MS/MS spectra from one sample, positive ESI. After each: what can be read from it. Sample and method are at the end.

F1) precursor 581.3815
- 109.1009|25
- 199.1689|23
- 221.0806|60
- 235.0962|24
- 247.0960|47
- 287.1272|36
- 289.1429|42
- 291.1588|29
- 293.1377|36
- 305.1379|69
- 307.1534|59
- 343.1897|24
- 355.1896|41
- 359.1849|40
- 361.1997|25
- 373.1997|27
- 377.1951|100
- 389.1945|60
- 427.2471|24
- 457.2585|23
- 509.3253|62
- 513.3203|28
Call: Tentative composition C36H53O6+. (p = 0.88). tR 526 s.
Annotated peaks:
- 109.1009 C8H13+
- 199.1689 C12H23O2+
- 221.0806 C12H13O4+
- 235.0962 C13H15O4+
- 247.0960 C14H15O4+
- 287.1272 C17H19O4+
- 289.1429 C17H21O4+
- 291.1588 C17H23O4+
- 293.1377 C16H21O5+
- 305.1379 C17H21O5+
- 307.1534 C17H23O5+
- 343.1897 C21H27O4+
- 355.1896 C22H27O4+
- 359.1849 C21H27O5+
- 361.1997 C21H29O5+
- 373.1997 C22H29O5+
- 377.1951 C21H29O6+
- 389.1945 C22H29O6+
- 427.2471 C26H35O5+
- 457.2585 C27H37O6+
- 509.3253 C32H45O5+ (loss of C4H8O)
- 513.3203 C31H45O6+ (loss of C5H8)

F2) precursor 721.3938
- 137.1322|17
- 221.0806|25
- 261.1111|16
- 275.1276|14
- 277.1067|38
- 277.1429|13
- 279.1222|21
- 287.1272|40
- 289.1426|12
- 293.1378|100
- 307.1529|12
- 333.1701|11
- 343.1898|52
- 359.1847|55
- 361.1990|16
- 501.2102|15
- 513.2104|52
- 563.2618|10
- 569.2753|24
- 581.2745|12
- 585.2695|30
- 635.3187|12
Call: Tentative formulas, best first: C42H57O10+ (95% of fragment height). If right, neutral C42H56O10, [M+H]+. If C42H57O10+: peaks explained: 635.3187 C37H47O9+, 585.2695 C32H41O10+, 581.2745 C33H41O9+, 563.2618 C33H39O8+, 513.2104 C28H33O9+, 501.2102 C27H33O9+, 361.1990 C21H29O5+, 359.1847 C21H27O5+, 343.1898 C21H27O4+, 307.1529 C17H23O5+, 293.1378 C16H21O5+, 289.1426 C17H21O4+, 287.1272 C17H19O4+, 279.1222 C15H19O5+, 277.1429 C16H21O4+, 277.1067 C15H17O5+, 275.1276 C16H19O4+, 261.1111 C15H17O4+, 221.0806 C12H13O4+, 137.1322 C10H17+. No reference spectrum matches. tR 537 s.

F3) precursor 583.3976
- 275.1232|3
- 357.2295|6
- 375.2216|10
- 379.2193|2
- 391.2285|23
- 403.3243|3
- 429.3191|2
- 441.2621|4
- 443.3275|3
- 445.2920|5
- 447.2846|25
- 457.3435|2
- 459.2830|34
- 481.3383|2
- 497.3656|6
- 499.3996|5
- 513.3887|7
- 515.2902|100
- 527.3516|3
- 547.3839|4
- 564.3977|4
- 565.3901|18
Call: The ion is C36H55O6+. This scan alone may not settle the call. Some main peaks are unassigned, so the spectrum may be mixed. tR 532 s.

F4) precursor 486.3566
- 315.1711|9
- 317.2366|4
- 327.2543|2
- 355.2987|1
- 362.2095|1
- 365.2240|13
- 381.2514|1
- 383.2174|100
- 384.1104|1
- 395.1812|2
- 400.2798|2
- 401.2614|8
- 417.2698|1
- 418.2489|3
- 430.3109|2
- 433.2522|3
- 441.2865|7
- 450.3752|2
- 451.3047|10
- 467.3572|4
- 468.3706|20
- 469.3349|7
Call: Tentative composition C30H48NO4+. This scan alone may not settle the call. Some main peaks are unassigned, so the spectrum may be mixed. tR 534 s.

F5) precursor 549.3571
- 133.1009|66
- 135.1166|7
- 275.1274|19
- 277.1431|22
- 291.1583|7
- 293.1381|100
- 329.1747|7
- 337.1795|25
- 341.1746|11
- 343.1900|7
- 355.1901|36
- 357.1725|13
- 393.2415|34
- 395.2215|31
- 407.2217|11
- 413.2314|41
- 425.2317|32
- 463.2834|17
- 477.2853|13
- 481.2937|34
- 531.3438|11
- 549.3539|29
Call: Tentative composition C36H45N4O+. This scan alone may not settle the call. (p = 0.79). tR 532 s.
Annotated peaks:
- 133.1009 C10H13+
- 135.1166 C10H15+
- 275.1274 C17H15N4+
- 277.1431 C17H17N4+
- 293.1381 C17H17N4O+
- 329.1747 C21H21N4+
- 341.1746 C22H21N4+
- 343.1900 C22H23N4+
- 355.1901 C23H23N4+
- 395.2215 C26H27N4+
- 407.2217 C27H27N4+
- 413.2314 C26H29N4O+
- 425.2317 C27H29N4O+
- 463.2834 C31H35N4+ (loss of C5H10O)
- 481.2937 C31H37N4O+ (loss of C5H8)
- 549.3539 precursor

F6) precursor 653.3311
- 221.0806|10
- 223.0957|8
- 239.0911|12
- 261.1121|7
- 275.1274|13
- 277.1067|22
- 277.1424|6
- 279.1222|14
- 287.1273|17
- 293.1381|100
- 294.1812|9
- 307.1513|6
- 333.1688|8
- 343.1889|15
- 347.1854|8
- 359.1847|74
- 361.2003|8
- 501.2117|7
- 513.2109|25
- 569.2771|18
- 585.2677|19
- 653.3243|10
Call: Tentative composition C33H50N4NaO6S+. This scan alone may not settle the call. (p = 0.72). tR 522 s.
Annotated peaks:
- 221.0806 C12H13O4+
- 279.1222 C15H19O5+
- 501.2117 C23H34N4NaO5S+
- 513.2109 C24H34N4NaO5S+
Candidates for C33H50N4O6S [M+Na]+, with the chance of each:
- Remikiren, CC(C)(C)S(=O)(=O)CC(Cc1ccccc1)C(=O)NC(Cc1cnc[nH]1)C(=O)NC(CC1CCCCC1)C(O)C(O)C1CC1 0.29
- not listed 0.71

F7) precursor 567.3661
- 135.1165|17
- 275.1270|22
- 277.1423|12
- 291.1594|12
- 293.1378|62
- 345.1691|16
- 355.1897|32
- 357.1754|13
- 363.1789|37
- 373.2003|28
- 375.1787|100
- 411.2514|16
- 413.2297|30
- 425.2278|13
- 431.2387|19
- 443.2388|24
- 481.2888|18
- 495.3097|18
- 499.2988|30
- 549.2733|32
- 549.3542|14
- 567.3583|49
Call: Ion C35H51O6+, likely [M+H]+ of C35H50O6; structure open. (p = 0.85). tR 524 s.
Annotated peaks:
- 135.1165 C10H15+
- 275.1270 C16H19O4+
- 277.1423 C16H21O4+
- 291.1594 C17H23O4+
- 293.1378 C16H21O5+
- 345.1691 C20H25O5+
- 355.1897 C22H27O4+
- 363.1789 C20H27O6+
- 373.2003 C22H29O5+
- 375.1787 C21H27O6+
- 411.2514 C26H35O4+
- 413.2297 C25H33O5+
- 495.3097 C31H43O5+ (loss of C4H8O)
- 549.3542 C35H49O5+ (loss of H2O)

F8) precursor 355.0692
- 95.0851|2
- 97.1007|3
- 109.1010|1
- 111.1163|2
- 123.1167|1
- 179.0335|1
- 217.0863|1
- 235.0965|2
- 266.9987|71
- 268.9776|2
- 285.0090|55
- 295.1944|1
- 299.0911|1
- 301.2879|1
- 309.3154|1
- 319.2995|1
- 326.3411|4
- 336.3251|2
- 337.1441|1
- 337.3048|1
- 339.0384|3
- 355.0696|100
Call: Likely siloxane background ion. (p = 0.95). tR 532 s.

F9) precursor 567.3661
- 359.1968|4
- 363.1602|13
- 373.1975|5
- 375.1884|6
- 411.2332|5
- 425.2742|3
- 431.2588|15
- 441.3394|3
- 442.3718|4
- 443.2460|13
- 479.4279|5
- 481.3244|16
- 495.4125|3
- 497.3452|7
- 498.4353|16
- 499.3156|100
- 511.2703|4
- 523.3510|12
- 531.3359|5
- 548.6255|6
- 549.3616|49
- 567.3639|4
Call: Tentative composition C35H51O6+. This scan alone may not settle the call. Some main peaks are unassigned, so the spectrum may be mixed. tR 524 s.

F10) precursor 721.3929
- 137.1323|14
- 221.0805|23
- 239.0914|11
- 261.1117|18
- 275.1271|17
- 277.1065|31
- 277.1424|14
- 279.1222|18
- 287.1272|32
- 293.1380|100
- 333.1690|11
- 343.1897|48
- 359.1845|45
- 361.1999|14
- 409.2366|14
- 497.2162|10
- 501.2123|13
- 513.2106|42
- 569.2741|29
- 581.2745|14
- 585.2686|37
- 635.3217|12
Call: Tentative composition C43H53N4O6+. This scan alone may not settle the call. (p = 0.74). tR 527 s.
Annotated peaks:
- 137.1323 C10H17+
- 221.0805 C12H13O4+
- 275.1271 C16H19O4+
- 277.1424 C16H21O4+
- 497.2162 C29H29N4O4+
- 501.2123 C28H29N4O5+
- 513.2106 C29H29N4O5+
- 569.2741 C33H37N4O5+
- 581.2745 C34H37N4O5+
- 585.2686 C33H37N4O6+
- 635.3217 C38H43N4O5+ (loss of C5H10O)

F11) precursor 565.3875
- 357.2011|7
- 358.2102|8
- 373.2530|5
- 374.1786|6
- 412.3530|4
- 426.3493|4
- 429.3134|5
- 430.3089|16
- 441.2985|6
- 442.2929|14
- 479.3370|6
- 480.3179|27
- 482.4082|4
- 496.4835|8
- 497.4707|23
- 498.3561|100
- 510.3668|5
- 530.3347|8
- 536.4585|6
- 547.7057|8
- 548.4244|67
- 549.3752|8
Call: Tentative composition C36H53O5+. This scan alone may not settle the call. Some main peaks are unassigned, so the spectrum may be mixed. tR 532 s.

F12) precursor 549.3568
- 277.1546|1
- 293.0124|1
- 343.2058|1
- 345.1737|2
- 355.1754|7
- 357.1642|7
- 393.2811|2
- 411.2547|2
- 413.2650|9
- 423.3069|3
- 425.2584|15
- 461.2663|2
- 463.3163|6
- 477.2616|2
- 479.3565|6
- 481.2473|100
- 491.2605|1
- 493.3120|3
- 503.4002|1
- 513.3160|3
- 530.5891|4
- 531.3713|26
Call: Tentative composition C36H45N4O+. This scan alone may not settle the call. Some main peaks are unassigned, so the spectrum may be mixed. tR 523 s.

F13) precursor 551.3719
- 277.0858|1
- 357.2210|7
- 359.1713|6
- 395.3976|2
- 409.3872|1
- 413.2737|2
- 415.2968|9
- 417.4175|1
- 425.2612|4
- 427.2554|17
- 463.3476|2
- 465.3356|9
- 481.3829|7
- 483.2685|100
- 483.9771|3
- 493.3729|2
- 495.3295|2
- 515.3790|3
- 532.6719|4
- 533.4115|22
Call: Tentative composition C35H51O5+. This scan alone may not settle the call. Some main peaks are unassigned, so the spectrum may be mixed. tR 530 s.

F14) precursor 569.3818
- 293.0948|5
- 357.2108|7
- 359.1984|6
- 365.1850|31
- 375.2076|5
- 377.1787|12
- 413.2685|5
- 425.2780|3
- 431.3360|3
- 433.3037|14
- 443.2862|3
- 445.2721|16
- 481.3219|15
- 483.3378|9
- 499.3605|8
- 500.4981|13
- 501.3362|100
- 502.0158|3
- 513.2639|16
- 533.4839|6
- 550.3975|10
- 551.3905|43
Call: The ion is C35H53O6+. This scan alone may not settle the call. Some main peaks are unassigned, so the spectrum may be mixed. tR 538 s.

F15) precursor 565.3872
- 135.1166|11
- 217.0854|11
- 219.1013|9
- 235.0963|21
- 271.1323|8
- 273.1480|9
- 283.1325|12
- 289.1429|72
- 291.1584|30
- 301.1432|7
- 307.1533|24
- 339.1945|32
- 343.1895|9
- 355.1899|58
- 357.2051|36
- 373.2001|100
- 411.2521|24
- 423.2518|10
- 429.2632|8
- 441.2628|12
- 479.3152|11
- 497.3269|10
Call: Tentative composition C36H53O5+. Class: Prenol lipids. (p = 0.88). tR 533 s.
Annotated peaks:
- 135.1166 C10H15+
- 217.0854 C13H13O3+
- 219.1013 C13H15O3+
- 235.0963 C13H15O4+
- 271.1323 C17H19O3+
- 273.1480 C17H21O3+
- 283.1325 C18H19O3+
- 289.1429 C17H21O4+
- 291.1584 C17H23O4+
- 301.1432 C18H21O4+
- 307.1533 C17H23O5+
- 339.1945 C22H27O3+
- 343.1895 C21H27O4+
- 355.1899 C22H27O4+
- 357.2051 C22H29O4+
- 373.2001 C22H29O5+
- 411.2521 C26H35O4+
- 423.2518 C27H35O4+
- 429.2632 C26H37O5+
- 441.2628 C27H37O5+
- 479.3152 C31H43O4+ (loss of C5H10O)

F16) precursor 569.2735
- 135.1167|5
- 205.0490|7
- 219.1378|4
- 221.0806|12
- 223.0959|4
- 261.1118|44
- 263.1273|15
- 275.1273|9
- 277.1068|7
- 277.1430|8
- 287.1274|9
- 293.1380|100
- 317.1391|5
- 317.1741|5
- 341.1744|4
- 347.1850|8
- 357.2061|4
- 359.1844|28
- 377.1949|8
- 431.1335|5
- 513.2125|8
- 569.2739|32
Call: Tentative formulas, best first: C32H41O9+ (97% of fragment height). If right, neutral C32H40O9, [M+H]+. If C32H41O9+: main product ions: 513.2125 C28H33O9+, 431.1335 C22H23O9+, 377.1949 C21H29O6+, 359.1844 C21H27O5+, 357.2061 C22H29O4+, 347.1850 C20H27O5+, 341.1744 C21H25O4+, 317.1741 C19H25O4+, 293.1380 C16H21O5+, 287.1274 C17H19O4+, 277.1430 C16H21O4+, 277.1068 C15H17O5+, 275.1273 C16H19O4+, 263.1273 C15H19O4+, 261.1118 C15H17O4+, 223.0959 C12H15O4+, 221.0806 C12H13O4+, 219.1378 C14H19O2+, 205.0490 C11H9O4+, 135.1167 C10H15+. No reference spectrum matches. tR 526 s.

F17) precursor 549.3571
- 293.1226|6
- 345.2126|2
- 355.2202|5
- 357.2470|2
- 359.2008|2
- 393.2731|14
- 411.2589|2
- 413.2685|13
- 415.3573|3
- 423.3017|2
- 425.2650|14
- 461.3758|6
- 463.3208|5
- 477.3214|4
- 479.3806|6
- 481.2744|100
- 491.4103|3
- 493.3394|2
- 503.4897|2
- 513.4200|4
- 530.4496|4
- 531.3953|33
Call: Tentative composition C36H45N4O+. This scan alone may not settle the call. Some main peaks are unassigned, so the spectrum may be mixed. tR 532 s.

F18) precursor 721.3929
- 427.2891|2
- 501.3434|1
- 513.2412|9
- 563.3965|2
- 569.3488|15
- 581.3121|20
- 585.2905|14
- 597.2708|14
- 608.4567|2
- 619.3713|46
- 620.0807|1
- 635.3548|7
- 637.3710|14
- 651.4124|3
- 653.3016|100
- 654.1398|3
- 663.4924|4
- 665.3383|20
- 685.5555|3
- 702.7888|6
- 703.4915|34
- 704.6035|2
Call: Tentative composition C43H53N4O6+. This scan alone may not settle the call. tR 528 s.

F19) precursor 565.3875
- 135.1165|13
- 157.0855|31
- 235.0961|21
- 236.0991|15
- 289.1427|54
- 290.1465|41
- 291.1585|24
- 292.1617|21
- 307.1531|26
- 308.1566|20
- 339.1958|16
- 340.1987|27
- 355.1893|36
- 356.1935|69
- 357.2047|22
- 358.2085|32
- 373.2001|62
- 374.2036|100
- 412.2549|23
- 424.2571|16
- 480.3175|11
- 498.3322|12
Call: Tentative composition C36H53O5+. tR 532 s.

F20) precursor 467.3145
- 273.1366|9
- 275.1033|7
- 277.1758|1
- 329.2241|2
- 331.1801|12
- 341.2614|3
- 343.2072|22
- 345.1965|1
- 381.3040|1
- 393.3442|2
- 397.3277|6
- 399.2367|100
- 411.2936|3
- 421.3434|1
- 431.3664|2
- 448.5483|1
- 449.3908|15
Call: The ion is C30H43O4+. This scan alone may not settle the call. Some main peaks are unassigned, so the spectrum may be mixed. tR 530 s.

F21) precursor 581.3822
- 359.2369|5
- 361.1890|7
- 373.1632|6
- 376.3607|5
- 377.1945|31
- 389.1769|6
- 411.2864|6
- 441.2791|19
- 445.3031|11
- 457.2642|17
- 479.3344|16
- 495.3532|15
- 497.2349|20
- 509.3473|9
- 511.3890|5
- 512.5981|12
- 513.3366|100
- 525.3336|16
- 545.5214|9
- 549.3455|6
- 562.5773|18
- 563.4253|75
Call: Tentative composition C36H53O6+. This scan alone may not settle the call. tR 536 s.

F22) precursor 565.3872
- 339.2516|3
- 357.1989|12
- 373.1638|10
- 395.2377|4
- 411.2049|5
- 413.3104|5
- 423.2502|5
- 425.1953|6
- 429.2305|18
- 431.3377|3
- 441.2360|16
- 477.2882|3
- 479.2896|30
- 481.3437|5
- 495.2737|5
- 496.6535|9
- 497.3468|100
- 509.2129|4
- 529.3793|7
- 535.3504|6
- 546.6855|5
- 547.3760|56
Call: Tentative composition C36H53O5+. This scan alone may not settle the call. Some main peaks are unassigned, so the spectrum may be mixed. tR 534 s.

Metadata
Source given for the study: soil microbial community
Mass spectrometer: LTQ Orbitrap Velos Pro
Preparation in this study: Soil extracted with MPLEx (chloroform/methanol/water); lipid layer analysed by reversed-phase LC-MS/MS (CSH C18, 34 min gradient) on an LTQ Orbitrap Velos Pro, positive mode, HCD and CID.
Sample: material: arid grassland soil; method: LC-MS/MS positive mode, reversed-phase lipidomics; treatment: rewetting with water to 19% gravimetric water; time: 180 min after wet-up
Study: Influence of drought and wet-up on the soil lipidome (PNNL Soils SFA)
Keywords: soil lipidomics, drought, wet-up
